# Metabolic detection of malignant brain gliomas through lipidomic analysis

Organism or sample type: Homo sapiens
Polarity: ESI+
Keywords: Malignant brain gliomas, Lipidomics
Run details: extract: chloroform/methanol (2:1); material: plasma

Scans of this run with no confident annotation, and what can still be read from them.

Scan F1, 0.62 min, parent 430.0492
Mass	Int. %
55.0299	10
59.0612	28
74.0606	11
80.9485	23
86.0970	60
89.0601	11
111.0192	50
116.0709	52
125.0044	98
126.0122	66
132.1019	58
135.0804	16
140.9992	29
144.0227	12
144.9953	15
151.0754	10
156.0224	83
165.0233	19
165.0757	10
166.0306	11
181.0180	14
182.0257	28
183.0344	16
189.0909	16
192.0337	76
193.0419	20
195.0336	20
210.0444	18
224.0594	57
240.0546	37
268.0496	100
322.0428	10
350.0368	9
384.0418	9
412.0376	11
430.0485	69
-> Ion formula probably C14H16N5O7S2+. (p = 0.53).
Annotated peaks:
  m/z 55.0299 C2H3N2+
  m/z 59.0612 C2H7N2+
  m/z 74.0606 C3H8NO+
  m/z 89.0601 C4H9O2+
  m/z 111.0192 C4H3N2O2+
  m/z 116.0709 C5H10NO2+
  m/z 125.0044 C4H3N3S+•
  m/z 126.0122 C4H4N3S+
  m/z 135.0804 C9H11O+
  m/z 140.9992 C4H3N3OS+•
  m/z 144.0227 C4H6N3OS+
  m/z 144.9953 C5H5O3S+
  m/z 151.0754 C9H11O2+
  m/z 156.0224 C5H6N3OS+
  m/z 183.0344 C6H7N4OS+
  m/z 384.0418 C13H14N5O5S2+ (CH2O2 lost)
  m/z 412.0376 C14H14N5O6S2+ (H2O lost)
  m/z 430.0485 C14H16N5O7S2+ precursor

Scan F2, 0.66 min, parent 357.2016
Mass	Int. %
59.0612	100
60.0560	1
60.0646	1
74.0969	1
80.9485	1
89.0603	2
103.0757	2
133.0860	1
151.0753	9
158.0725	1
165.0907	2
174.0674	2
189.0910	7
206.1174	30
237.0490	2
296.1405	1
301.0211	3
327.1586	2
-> Ranked ion formulas (unconfirmed): C17H29N2O6+ (80% of fragment height). The first would be C17H28N2O6 as [M+H]+. Under C17H29N2O6+: fragment formulas: 206.1174 C12H16NO2+, 189.0910 C12H13O2+, 151.0753 C9H11O2+, 59.0612 C2H7N2+.

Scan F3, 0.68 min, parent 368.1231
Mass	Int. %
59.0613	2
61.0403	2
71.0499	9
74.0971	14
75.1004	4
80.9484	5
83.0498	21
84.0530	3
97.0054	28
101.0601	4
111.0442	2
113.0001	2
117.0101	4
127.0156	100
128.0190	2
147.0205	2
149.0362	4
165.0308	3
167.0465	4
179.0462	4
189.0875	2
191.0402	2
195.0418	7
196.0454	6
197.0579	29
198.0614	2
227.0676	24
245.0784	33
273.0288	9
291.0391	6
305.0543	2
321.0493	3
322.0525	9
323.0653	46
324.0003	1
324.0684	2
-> Losses from the precursor: C2H7N to 323.0653. Fragments with one fitting formula: 74.0971 C4H12N+, 71.0499 C4H7O+.
